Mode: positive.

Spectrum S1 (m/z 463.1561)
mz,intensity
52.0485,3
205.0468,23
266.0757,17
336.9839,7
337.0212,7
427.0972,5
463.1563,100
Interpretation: Tentatively COc1cc(C(O)C(CO)Oc2c(OC)cc(C(O)C(O)CO)cc2OC)ccc1O (C21H28O10, [M+Na]+). A better scan would help confirm this. Retention time: 167 s.
Peak assignments: 463.1563 C21H28NaO10+ (precursor); 266.0757 C11H15NaO6+•; 205.0468 C9H10NaO4+
Possible structures for C21H28O10 [M+Na]+ (probability): COc1cc(C(O)C(CO)Oc2c(OC)cc(C(O)C(O)CO)cc2OC)ccc1O 53%; not listed 47%

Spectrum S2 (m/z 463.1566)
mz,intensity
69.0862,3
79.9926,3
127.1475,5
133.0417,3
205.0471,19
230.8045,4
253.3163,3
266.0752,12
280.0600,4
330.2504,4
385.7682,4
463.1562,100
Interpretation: Tentatively COc1cc(C(O)C(CO)Oc2c(OC)cc(C(O)C(O)CO)cc2OC)ccc1O (C21H28O10, [M+Na]+). A better scan would help confirm this. Retention time: 170 s.
Peak assignments: 463.1562 C21H28NaO10+ (precursor); 266.0752 C11H15NaO6+•; 205.0471 C9H10NaO4+; 127.1475 C9H19+
Possible structures for C21H28O10 [M+Na]+ (probability): COc1cc(C(O)C(CO)Oc2c(OC)cc(C(O)C(O)CO)cc2OC)ccc1O 55%; not listed 45%

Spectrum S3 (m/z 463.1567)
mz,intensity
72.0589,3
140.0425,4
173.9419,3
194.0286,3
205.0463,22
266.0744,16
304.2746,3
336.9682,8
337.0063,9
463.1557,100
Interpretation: Composition C21H28NaO10+; not identified further. A better scan would help confirm this. Retention time: 172 s.

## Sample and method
Organism: Aloe camperi
Mass spectrometer: Orbitrap Fusion
Material: stem
Setting: botanical garden, adult live plants
Dataset: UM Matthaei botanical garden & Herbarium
